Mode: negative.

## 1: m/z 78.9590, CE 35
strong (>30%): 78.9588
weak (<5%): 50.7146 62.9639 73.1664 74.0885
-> Ion formula probably CClO2-. A better scan would help confirm this. Elutes at 10.6 min.

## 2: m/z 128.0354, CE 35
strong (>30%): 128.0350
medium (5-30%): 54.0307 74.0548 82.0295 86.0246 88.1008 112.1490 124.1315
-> Ion formula C5H6NO3-; adduct and structure open. Elutes at 10.6 min.

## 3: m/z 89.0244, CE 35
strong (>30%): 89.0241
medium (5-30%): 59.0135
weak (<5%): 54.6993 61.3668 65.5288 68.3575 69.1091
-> Tentatively 3-hydroxypropionic acid, O=C(O)CCO (C3H6O3, [M-H]-). A better scan would help confirm this. Estimated probability 0.59. Elutes at 10.6 min.
Peak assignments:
89.0241 precursor
59.0135 C2H3O2- (loss of CH2O)
Chance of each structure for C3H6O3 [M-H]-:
0.59 3-hydroxypropionic acid, O=C(O)CCO
0.04 oxetane-2,2-diol, OC1(O)CCO1
0.03 3-(hydroxymethyl)oxiran-2-ol, OCC1OC1O
0.03 Methoxyacetic acid, COCC(=O)O
0.31 not listed

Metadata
Source: Homo sapiens
MS platform: Thermo Orbitrap Fusion Lumos Tribrid
Method: HILIC negative mode
Material: pre-infusion CD19 CAR-T cells
Clinical group: leukemia
Sample: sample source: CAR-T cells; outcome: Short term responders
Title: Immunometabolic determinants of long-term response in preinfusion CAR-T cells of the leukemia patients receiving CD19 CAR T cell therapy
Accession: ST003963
